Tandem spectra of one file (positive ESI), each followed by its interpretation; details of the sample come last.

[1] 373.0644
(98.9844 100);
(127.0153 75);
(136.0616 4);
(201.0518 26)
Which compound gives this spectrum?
No formula scored well. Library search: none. tR 140 s.

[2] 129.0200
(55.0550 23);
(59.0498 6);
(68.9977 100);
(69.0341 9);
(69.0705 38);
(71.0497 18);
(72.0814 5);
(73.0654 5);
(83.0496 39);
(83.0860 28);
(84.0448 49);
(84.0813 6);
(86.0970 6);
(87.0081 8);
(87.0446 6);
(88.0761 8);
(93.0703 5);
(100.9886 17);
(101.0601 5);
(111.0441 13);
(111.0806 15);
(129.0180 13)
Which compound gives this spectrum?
The ion is C5H5O4+. Much of the strong signal is not assigned to this ion. tR 142 s.

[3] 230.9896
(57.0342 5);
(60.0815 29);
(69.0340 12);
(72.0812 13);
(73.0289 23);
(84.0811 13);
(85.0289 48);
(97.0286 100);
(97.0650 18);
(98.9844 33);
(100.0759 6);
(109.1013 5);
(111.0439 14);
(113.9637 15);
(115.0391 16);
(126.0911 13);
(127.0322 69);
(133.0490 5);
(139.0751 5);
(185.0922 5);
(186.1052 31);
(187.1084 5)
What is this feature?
Low-mass fragments fit 73.0289 C3H5O2+. No formula scored well. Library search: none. tR 143 s.

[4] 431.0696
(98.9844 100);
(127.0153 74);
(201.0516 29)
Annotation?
Candidate ion formulas, none certain: C21H20O6PS+, score 0.47. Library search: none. tR 143 s.

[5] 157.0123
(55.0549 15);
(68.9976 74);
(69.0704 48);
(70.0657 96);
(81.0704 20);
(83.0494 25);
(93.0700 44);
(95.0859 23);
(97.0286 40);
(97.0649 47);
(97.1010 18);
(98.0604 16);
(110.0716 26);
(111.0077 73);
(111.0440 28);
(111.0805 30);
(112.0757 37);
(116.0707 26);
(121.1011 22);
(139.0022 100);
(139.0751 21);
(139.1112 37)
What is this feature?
Precursor loses H2O to 139.0022, CH2O2 to 111.0077. Low-mass fragments fit 111.0077 C5H3O3+, 97.0286 C5H5O2+. No formula scored well. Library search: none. tR 144 s.

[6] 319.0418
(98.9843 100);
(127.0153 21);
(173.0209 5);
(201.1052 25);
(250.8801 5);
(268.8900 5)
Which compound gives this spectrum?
C8H16O11P+; most likely C8H15O11P as [M+H]+. No structure assigned. tR 145 s.
Fragment ions: 98.9843: H4O4P+; 127.0153: C2H8O4P+; 173.0209: C3H10O6P+

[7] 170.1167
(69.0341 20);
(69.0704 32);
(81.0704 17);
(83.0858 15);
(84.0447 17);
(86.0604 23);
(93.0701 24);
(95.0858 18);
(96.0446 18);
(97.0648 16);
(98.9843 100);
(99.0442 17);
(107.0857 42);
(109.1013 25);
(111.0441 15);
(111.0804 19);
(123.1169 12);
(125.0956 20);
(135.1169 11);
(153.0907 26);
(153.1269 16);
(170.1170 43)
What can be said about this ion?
The ion is C9H16NO2+. tR 146 s.
Fragment ions: 69.0341: C4H5O+; 69.0704: C5H9+; 81.0704: C6H9+ loss of C3H7NO2; 83.0858: C6H11+ loss of C3H5NO2; 84.0447: C4H6NO+ loss of C5H10O; 86.0604: C4H8NO+ loss of C5H8O; 93.0701: C7H9+ loss of C2H7NO2; 95.0858: C7H11+ loss of C2H5NO2; 96.0446: C5H6NO+ loss of C4H10O; 97.0648: C6H9O+ loss of C3H7NO; 99.0442: C5H7O2+ loss of C4H9N; 107.0857: C8H11+ loss of CH5NO2; 109.1013: C8H13+ loss of CH3NO2; 111.0441: C6H7O2+ loss of C3H9N; 111.0804: C7H11O+ loss of C2H5NO; 125.0956: C8H13O+ loss of CH3NO; 153.0907: C9H13O2+ loss of NH3; 170.1170: C9H16NO2+ (precursor)

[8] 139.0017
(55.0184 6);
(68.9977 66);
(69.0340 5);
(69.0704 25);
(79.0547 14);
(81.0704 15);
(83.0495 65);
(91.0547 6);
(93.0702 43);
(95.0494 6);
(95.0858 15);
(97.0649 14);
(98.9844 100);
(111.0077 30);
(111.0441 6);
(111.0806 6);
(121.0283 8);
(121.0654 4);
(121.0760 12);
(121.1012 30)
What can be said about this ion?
Ion formula probably C6H3O4+. A better scan would help confirm this. Much of the strong signal is not assigned to this ion. tR 148 s.

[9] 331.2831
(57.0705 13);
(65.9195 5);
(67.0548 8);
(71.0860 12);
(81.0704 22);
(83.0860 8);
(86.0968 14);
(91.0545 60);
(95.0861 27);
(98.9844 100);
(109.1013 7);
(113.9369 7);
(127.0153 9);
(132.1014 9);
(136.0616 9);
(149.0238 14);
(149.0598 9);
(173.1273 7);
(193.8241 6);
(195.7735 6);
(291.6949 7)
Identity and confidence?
Low-mass fragments fit 109.1013 C8H13+, 95.0861 C7H11+, 91.0545 C7H7+, 86.0968 C5H12N+, 83.0860 C6H11+, 81.0704 C6H9+, 71.0860 C5H11+, 67.0548 C5H7+, 57.0705 C4H9+. Possible markers: 91.0545 (benzyl or tropylium). No formula scored well. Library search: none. tR 152 s.

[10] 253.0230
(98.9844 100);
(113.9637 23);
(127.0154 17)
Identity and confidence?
Likely inorganic or metal-containing ion. tR 153 s.

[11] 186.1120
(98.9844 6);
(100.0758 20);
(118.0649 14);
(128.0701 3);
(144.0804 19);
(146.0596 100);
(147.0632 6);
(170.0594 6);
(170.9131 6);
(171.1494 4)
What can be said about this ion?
Ion formula probably C9H16NO3+. A better scan would help confirm this. Much of the strong signal is not assigned to this ion. tR 162 s.

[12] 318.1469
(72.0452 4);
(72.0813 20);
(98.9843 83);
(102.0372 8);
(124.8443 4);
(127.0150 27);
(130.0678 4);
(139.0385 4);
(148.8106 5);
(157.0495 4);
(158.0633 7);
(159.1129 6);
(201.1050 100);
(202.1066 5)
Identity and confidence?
Low-mass fragments fit 159.1129 C7H15N2O2+, 72.0813 C4H10N+. No formula scored well. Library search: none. tR 162 s.

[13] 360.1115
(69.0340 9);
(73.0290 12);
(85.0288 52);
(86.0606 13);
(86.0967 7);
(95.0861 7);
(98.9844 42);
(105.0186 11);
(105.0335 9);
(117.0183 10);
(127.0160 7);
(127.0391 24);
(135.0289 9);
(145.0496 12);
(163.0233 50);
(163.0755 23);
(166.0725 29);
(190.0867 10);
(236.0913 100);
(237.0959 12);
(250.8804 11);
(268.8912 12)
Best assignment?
Low-mass fragments fit 127.0391 C6H7O3+, 117.0183 C4H5O4+, 105.0186 C3H5O4+, 95.0861 C7H11+, 86.0967 C5H12N+, 86.0606 C4H8NO+, 85.0288 C4H5O2+, 73.0290 C3H5O2+, 69.0340 C4H5O+. No formula scored well. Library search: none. tR 164 s.

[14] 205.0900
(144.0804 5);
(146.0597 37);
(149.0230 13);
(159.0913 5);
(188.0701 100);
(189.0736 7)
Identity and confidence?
Low-mass fragments fit 144.0804 C10H10N+. No formula scored well. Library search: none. tR 165 s.

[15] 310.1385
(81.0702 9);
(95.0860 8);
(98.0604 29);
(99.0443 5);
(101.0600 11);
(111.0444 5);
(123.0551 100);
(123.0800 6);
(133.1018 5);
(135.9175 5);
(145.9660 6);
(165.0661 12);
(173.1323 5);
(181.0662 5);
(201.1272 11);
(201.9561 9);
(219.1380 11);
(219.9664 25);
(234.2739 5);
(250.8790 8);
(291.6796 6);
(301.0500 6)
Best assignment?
Ion formula probably C14H20N3O5+. tR 179 s.
Fragment ions: 81.0702: C6H9+; 95.0860: C7H11+; 98.0604: C5H8NO+; 99.0443: C5H7O2+; 101.0600: C5H9O2+; 111.0444: C6H7O2+; 123.0551: C6H7N2O+; 123.0800: C8H11O+; 133.1018: C10H13+; 165.0661: C8H9N2O2+; 173.1323: C13H17+

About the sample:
Listed for the study as a whole: Bacteria, Fungi
MS platform: Q Exactive Plus
Study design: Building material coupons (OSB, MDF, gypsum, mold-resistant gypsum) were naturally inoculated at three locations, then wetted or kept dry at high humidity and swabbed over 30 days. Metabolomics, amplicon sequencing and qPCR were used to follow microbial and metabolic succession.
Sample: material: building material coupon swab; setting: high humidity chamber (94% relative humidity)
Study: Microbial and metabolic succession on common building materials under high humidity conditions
Tags: metabolomics, built environment
